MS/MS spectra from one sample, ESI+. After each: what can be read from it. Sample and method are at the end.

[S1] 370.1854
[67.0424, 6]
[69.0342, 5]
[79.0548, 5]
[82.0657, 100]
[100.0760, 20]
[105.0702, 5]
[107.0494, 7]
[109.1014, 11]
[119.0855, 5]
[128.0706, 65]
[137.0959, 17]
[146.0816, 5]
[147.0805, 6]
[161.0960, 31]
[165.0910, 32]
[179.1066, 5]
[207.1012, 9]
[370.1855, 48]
Best ion formula, uncertain: C18H28NO7+. Collision energy 27.5.
Peak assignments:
- 69.0342 = C4H5O+
- 79.0548 = C6H7+
- 82.0657 = C5H8N+
- 100.0760 = C5H10NO+
- 105.0702 = C8H9+
- 107.0494 = C7H7O+
- 109.1014 = C8H13+
- 119.0855 = C9H11+
- 128.0706 = C6H10NO2+
- 137.0959 = C9H13O+
- 146.0816 = C6H12NO3+
- 147.0805 = C10H11O+
- 161.0960 = C11H13O+
- 165.0910 = C10H13O2+
- 179.1066 = C11H15O2+
- 207.1012 = C12H15O3+
- 370.1855 = precursor

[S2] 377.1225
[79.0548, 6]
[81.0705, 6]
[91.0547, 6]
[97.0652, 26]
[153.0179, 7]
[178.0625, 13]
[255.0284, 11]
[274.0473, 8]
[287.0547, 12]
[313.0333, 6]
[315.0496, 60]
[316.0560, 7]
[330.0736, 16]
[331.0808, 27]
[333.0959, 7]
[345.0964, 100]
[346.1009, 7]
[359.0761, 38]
Best ion formula, uncertain: C19H21O8+. Collision energy 27.5.
Peak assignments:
- 79.0548 = C6H7+
- 81.0705 = C6H9+
- 91.0547 = C7H7+
- 97.0652 = C6H9O+
- 153.0179 = C7H5O4+
- 178.0625 = C10H10O3+•
- 287.0547 = C15H11O6+ (loss of C4H10O2)
- 315.0496 = C16H11O7+ (loss of C3H10O)
- 330.0736 = C17H14O7+•
- 331.0808 = C17H15O7+ (loss of C2H6O)
- 333.0959 = C17H17O7+ (loss of C2H4O)
- 345.0964 = C18H17O7+ (loss of CH4O)

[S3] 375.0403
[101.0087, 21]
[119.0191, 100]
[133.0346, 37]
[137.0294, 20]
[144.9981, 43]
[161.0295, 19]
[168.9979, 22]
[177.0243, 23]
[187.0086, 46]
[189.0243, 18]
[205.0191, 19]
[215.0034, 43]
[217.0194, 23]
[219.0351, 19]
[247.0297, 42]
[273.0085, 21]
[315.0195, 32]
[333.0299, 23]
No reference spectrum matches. Formula: undetermined. Losses from the precursor: C2H2O to 333.0299, C2H4O2 to 315.0195. Collision energy 27.5.

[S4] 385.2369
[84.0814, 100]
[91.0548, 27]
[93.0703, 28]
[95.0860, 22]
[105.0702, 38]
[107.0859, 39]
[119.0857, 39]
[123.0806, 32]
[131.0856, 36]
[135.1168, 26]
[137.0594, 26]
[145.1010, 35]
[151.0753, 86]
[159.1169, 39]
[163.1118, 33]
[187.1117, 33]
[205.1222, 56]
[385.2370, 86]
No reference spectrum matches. Formula: undetermined. Low-mass fragments fit 163.1118 C11H15O+, 159.1169 C12H15+, 145.1010 C11H13+, 135.1168 C10H15+, 131.0856 C10H11+, 123.0806 C8H11O+, 119.0857 C9H11+, 107.0859 C8H11+, 105.0702 C8H9+, 95.0860 C7H11+, 93.0703 C7H9+. Collision energy 27.5.

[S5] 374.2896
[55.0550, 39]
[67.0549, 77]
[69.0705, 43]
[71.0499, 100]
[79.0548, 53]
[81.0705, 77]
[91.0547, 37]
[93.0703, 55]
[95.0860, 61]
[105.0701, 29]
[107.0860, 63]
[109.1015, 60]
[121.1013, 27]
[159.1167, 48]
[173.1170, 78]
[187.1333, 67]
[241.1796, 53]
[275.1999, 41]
Likely formula C20H36O5 ([M+NH4]+, ion C20H40NO5+). Collision energy 27.5.
Peak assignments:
- 55.0550 = C4H7+
- 67.0549 = C5H7+
- 69.0705 = C5H9+
- 71.0499 = C4H7O+
- 79.0548 = C6H7+
- 81.0705 = C6H9+
- 91.0547 = C7H7+
- 93.0703 = C7H9+
- 95.0860 = C7H11+
- 105.0701 = C8H9+
- 107.0860 = C8H11+
- 109.1015 = C8H13+
- 121.1013 = C9H13+
- 159.1167 = C12H15+
- 173.1170 = C9H17O3+
- 187.1333 = C10H19O3+
- 241.1796 = C14H25O3+
- 275.1999 = C18H27O2+ (loss of C2H13NO3)

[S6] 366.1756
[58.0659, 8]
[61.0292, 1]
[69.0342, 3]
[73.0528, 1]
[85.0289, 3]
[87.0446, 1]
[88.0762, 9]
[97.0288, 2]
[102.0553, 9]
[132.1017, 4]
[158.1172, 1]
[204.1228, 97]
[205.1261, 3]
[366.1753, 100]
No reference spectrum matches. Candidate ion formulas, none certain: C15H28NO9+ 0.90. Losses from the precursor: C6H10O5 to 204.1228. Low-mass fragments fit 102.0553 C4H8NO2+, 88.0762 C4H10NO+. Collision energy 27.5.

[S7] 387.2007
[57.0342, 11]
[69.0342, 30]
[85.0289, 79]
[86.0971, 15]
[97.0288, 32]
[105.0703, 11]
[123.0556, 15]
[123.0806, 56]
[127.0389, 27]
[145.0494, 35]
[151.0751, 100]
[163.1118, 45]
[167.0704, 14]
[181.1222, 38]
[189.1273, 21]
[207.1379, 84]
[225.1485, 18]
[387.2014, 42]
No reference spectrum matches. Formula: undetermined. Losses from the precursor: C6H10O5 to 225.1485, C6H12O6 to 207.1379. Low-mass fragments fit 167.0704 C9H11O3+, 163.1118 C11H15O+, 145.0494 C6H9O4+, 127.0389 C6H7O3+, 123.0806 C8H11O+, 123.0556 C6H7N2O+, 105.0703 C8H9+, 97.0288 C5H5O2+, 85.0289 C4H5O2+. Collision energy 27.5.

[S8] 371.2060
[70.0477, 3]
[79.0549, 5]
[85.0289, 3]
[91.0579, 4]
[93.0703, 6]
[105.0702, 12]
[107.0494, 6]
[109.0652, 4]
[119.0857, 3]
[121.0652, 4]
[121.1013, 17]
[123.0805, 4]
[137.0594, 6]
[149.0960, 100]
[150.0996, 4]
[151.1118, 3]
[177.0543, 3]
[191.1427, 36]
Likely formula C19H30O7 ([M+H]+, ion C19H31O7+). Collision energy 27.5.
Peak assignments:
- 79.0549 = C6H7+
- 93.0703 = C7H9+
- 105.0702 = C8H9+
- 107.0494 = C7H7O+
- 109.0652 = C7H9O+
- 121.0652 = C8H9O+
- 121.1013 = C9H13+
- 137.0594 = C8H9O2+
- 149.0960 = C10H13O+
- 191.1427 = C13H19O+

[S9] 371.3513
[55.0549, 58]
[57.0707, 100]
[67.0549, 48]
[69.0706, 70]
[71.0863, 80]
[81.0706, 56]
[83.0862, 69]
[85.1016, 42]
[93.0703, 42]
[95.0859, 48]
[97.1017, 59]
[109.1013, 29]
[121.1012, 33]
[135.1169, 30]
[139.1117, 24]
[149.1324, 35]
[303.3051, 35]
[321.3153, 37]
Likely formula C23H46O3 ([M+H]+, ion C23H47O3+). Class: Fatty Acyls. Collision energy 27.5.
Possible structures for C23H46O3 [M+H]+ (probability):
- methyl 12-hydroxydocosanoate, CCCCCCCCCCC(O)CCCCCCCCCCC(=O)OC, p=5%
- methyl 11-hydroxydocosanoate, CCCCCCCCCCCC(O)CCCCCCCCCC(=O)OC, p=4%
- methyl 10-hydroxydocosanoate, CCCCCCCCCCCCC(O)CCCCCCCCC(=O)OC, p=4%
- methyl 5-hydroxydocosanoate, CCCCCCCCCCCCCCCCCC(O)CCCC(=O)OC, p=3%
- none of these, p=84%
Peak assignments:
- 55.0549 = C4H7+
- 57.0707 = C4H9+
- 67.0549 = C5H7+
- 69.0706 = C5H9+
- 71.0863 = C5H11+
- 81.0706 = C6H9+
- 83.0862 = C6H11+
- 85.1016 = C6H13+
- 93.0703 = C7H9+
- 95.0859 = C7H11+
- 97.1017 = C7H13+
- 109.1013 = C8H13+
- 121.1012 = C9H13+
- 135.1169 = C10H15+
- 139.1117 = C9H15O+
- 149.1324 = C11H17+
- 303.3051 = C22H39+ (loss of CH8O3)
- 321.3153 = C22H41O+ (loss of CH6O2)

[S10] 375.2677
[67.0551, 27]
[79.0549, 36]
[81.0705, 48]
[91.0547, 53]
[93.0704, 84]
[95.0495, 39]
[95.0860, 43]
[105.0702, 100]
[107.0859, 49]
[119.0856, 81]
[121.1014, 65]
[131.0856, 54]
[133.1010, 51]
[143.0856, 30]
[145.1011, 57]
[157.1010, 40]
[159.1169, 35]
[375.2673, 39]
Best ion formula, uncertain: C27H35O+. Collision energy 27.5.
Possible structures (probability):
- 3-hydroxy-10'-apo-alpha-carotenal, CC(C=CC=O)=CC=CC=C(C)C=CC=C(C)C=CC1C(C)=CC(O)CC1(C)C as [M+H-H2O]+, p=13%
- CC(C=CC=O)=CC=CC=C(C)C=CC=C(C)C=CC1C(C)=CC=CC1(C)C as [M+H]+ (in silico), p=9%
- none of these, p=78%
Peak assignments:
- 67.0551 = C5H7+
- 79.0549 = C6H7+
- 81.0705 = C6H9+
- 91.0547 = C7H7+
- 93.0704 = C7H9+
- 95.0495 = C6H7O+
- 95.0860 = C7H11+
- 105.0702 = C8H9+
- 107.0859 = C8H11+
- 119.0856 = C9H11+
- 121.1014 = C9H13+
- 131.0856 = C10H11+
- 133.1010 = C10H13+
- 143.0856 = C11H11+
- 145.1011 = C11H13+
- 157.1010 = C12H13+
- 159.1169 = C12H15+
- 375.2673 = precursor

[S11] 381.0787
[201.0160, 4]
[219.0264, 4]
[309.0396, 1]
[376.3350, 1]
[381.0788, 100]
Best ion formula, uncertain: C15H18NaO10+. Collision energy 27.5.
Peak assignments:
- 201.0160 = C9H6NaO4+
- 219.0264 = C9H8NaO5+
- 381.0788 = precursor

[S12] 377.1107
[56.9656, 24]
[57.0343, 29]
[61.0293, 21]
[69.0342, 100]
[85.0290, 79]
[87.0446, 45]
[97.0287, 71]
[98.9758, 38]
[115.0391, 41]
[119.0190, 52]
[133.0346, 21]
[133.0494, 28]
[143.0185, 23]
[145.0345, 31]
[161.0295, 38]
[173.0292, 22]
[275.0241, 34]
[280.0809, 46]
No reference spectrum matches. Formula: undetermined. Low-mass fragments fit 133.0494 C5H9O4+, 115.0391 C5H7O3+, 97.0287 C5H5O2+, 87.0446 C4H7O2+, 85.0290 C4H5O2+. Collision energy 27.5.

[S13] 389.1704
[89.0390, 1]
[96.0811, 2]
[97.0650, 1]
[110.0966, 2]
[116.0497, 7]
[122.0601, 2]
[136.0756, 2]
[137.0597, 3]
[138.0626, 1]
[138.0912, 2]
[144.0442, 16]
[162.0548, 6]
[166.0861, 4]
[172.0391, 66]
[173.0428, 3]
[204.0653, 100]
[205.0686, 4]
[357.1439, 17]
Likely formula C20H24N2O6 ([M+H]+, ion C20H25N2O6+). Collision energy 27.5.
Peak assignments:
- 116.0497 = C8H6N+
- 144.0442 = C9H6NO+
- 162.0548 = C9H8NO2+
- 166.0861 = C9H12NO2+
- 172.0391 = C10H6NO2+
- 204.0653 = C11H10NO3+
- 357.1439 = C19H21N2O5+ (loss of CH4O)

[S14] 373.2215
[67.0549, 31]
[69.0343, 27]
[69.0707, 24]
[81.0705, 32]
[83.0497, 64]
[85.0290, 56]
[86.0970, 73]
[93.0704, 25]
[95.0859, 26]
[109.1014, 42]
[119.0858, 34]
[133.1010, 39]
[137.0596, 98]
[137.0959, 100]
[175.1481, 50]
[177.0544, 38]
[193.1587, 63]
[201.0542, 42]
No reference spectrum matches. Formula: undetermined. Losses from the precursor: C6H12O6 to 193.1587. Low-mass fragments fit 137.0959 C9H13O+, 133.1010 C10H13+, 119.0858 C9H11+, 109.1014 C8H13+, 95.0859 C7H11+, 93.0704 C7H9+, 86.0970 C5H12N+, 85.0290 C4H5O2+, 83.0497 C5H7O+. Collision energy 27.5.

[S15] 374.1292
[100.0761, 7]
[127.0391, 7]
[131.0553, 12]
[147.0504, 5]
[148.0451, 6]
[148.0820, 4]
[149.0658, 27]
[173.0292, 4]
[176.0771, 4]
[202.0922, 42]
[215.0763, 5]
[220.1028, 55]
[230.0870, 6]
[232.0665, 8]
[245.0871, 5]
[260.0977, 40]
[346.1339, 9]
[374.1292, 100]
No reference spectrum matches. Formula: undetermined. Losses from the precursor: CO to 346.1339. Low-mass fragments fit 127.0391 C6H7O3+, 100.0761 C5H10NO+. Collision energy 27.5.

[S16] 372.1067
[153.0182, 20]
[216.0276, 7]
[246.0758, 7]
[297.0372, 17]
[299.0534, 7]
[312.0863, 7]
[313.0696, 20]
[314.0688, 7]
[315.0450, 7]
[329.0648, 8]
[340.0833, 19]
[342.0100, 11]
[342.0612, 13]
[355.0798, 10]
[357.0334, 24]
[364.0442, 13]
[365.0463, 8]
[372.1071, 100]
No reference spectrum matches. Formula: undetermined. Losses from the precursor: NH3 to 355.0798, C2H4O2 to 312.0863. Collision energy 27.5.

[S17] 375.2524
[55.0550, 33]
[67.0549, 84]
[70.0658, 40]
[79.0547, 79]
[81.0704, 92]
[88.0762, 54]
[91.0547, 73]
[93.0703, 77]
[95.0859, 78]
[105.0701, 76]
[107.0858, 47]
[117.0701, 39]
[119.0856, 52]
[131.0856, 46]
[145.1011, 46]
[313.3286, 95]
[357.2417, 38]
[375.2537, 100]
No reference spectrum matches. Formula: undetermined. Losses from the precursor: H2O to 357.2417. Low-mass fragments fit 145.1011 C11H13+, 131.0856 C10H11+, 119.0856 C9H11+, 117.0701 C9H9+, 107.0858 C8H11+, 105.0701 C8H9+, 95.0859 C7H11+, 93.0703 C7H9+, 91.0547 C7H7+, 88.0762 C4H10NO+, 81.0704 C6H9+, 79.0547 C6H7+. Collision energy 27.5.

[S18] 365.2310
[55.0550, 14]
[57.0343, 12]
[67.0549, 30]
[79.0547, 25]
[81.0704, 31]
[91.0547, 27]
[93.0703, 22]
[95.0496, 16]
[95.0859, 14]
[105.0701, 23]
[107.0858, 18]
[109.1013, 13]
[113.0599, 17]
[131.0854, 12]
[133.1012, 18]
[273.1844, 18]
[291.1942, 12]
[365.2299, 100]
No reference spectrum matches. Formula: undetermined. Low-mass fragments fit 133.1012 C10H13+, 131.0854 C10H11+, 113.0599 C6H9O2+, 109.1013 C8H13+, 107.0858 C8H11+, 105.0701 C8H9+, 95.0859 C7H11+, 95.0496 C6H7O+, 93.0703 C7H9+, 91.0547 C7H7+, 81.0704 C6H9+, 79.0547 C6H7+. Collision energy 27.5.

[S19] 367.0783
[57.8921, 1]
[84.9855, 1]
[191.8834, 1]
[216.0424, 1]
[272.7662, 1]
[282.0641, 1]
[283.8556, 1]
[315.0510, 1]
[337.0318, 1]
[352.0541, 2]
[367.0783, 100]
[M+Na]+ of C18H16O7; best candidate, uncertain: Eupatorin, COc1ccc(-c2cc(=O)c3c(O)c(OC)c(OC)cc3o2)cc1O. Collision energy 27.5.

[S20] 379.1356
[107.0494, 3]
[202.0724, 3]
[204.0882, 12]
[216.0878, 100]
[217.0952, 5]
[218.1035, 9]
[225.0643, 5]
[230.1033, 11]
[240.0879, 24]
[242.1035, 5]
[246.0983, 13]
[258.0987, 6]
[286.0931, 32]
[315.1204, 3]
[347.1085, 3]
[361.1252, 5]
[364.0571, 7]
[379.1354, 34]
Likely formula C15H18N6O6 ([M+H]+, ion C15H19N6O6+). Collision energy 27.5.
Possible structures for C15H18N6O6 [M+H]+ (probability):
- COC(=O)NC(C(=O)O)C(O)Cc1c(C)nc2n(C)c3nc[nH]c3c(=O)n12 (in silico), p=22%
- none of these, p=78%
Peak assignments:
- 204.0882 = C9H10N5O+
- 216.0878 = C10H10N5O+
- 218.1035 = C10H12N5O+
- 230.1033 = C11H12N5O+
- 240.0879 = C12H10N5O+
- 242.1035 = C12H12N5O+
- 246.0983 = C11H12N5O2+
- 258.0987 = C12H12N5O2+
- 286.0931 = C13H12N5O3+ (loss of C2H7NO3)
- 361.1252 = C15H17N6O5+ (loss of H2O)
- 379.1354 = precursor

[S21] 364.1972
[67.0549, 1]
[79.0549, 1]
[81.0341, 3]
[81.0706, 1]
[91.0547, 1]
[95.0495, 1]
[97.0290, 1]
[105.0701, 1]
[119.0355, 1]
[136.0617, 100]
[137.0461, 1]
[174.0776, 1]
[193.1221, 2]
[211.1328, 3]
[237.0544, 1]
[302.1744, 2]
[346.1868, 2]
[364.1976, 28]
Best ion formula, uncertain: C17H26N5O4+. Collision energy 27.5.
Peak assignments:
- 136.0617 = C5H6N5+
- 364.1976 = precursor

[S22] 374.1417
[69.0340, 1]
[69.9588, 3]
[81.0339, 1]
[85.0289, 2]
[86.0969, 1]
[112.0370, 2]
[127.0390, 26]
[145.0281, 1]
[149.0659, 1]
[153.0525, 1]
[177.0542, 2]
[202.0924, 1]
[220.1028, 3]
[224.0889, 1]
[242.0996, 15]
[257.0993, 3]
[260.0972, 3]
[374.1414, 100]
Likely formula C14H25NO9 ([M+Na]+, ion C14H25NNaO9+). Collision energy 27.5.
Peak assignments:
- 69.0340 = C4H5O+
- 81.0339 = C5H5O+
- 85.0289 = C4H5O2+
- 86.0969 = C5H12N+
- 112.0370 = C3H7NNaO2+
- 127.0390 = C6H7O3+
- 145.0281 = C9H5O2+
- 153.0525 = C6H10NaO3+
- 177.0542 = C10H9O3+
- 224.0889 = C9H15NNaO4+
- 242.0996 = C9H17NNaO5+
- 257.0993 = C10H18NaO6+
- 260.0972 = C7H18NO9+
- 374.1414 = precursor

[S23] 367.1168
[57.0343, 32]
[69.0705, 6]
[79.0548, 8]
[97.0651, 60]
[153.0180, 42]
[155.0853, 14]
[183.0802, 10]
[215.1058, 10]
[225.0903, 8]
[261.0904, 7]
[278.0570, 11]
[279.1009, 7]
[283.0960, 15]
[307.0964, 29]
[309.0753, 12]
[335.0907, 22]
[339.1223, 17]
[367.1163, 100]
Likely formula C21H18O6 ([M+H]+, ion C21H19O6+). Collision energy 27.5.
Peak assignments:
- 57.0343 = C3H5O+
- 69.0705 = C5H9+
- 79.0548 = C6H7+
- 97.0651 = C6H9O+
- 153.0180 = C7H5O4+
- 155.0853 = C12H11+
- 183.0802 = C13H11O+
- 215.1058 = C14H15O2+
- 225.0903 = C15H13O2+
- 261.0904 = C18H13O2+
- 278.0570 = C17H10O4+•
- 279.1009 = C18H15O3+ (loss of C3H4O3)
- 283.0960 = C17H15O4+ (loss of C4H4O2)
- 307.0964 = C19H15O4+ (loss of C2H4O2)
- 309.0753 = C18H13O5+ (loss of C3H6O)
- 335.0907 = C20H15O5+ (loss of CH4O)
- 339.1223 = C20H19O5+ (loss of CO)
- 367.1163 = precursor

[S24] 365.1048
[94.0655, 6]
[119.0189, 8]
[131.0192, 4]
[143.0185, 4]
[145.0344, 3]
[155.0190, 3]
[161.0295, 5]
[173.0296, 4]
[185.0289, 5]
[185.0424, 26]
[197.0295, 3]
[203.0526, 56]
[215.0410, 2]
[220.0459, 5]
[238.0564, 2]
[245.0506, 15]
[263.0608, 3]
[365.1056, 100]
Likely formula C12H22O11 ([M+Na]+, ion C12H22NaO11+). Collision energy 27.5.
Peak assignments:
- 143.0185 = C2H7O7+
- 155.0190 = C3H7O7+
- 173.0296 = C3H9O8+
- 185.0289 = C4H9O8+
- 185.0424 = C6H10NaO5+
- 197.0295 = C5H9O8+
- 203.0526 = C6H12NaO6+
- 245.0506 = C6H13O10+
- 263.0608 = C6H15O11+
- 365.1056 = precursor

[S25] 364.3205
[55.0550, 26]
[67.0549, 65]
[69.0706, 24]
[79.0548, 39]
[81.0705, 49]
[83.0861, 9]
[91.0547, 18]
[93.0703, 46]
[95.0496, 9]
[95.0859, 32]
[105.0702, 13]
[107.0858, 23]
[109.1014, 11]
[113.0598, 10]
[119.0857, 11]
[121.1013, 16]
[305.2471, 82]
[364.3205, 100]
Likely formula C23H42NO2 ([M]+, ion C23H42NO2+). Class: Organonitrogen compounds. Collision energy 27.5.
Peak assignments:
- 55.0550 = C4H7+
- 67.0549 = C5H7+
- 69.0706 = C5H9+
- 79.0548 = C6H7+
- 81.0705 = C6H9+
- 83.0861 = C6H11+
- 91.0547 = C7H7+
- 93.0703 = C7H9+
- 95.0496 = C6H7O+
- 95.0859 = C7H11+
- 105.0702 = C8H9+
- 107.0858 = C8H11+
- 109.1014 = C8H13+
- 113.0598 = C6H9O2+
- 119.0857 = C9H11+
- 121.1013 = C9H13+
- 305.2471 = C20H33O2+ (loss of C3H9N)
- 364.3205 = precursor
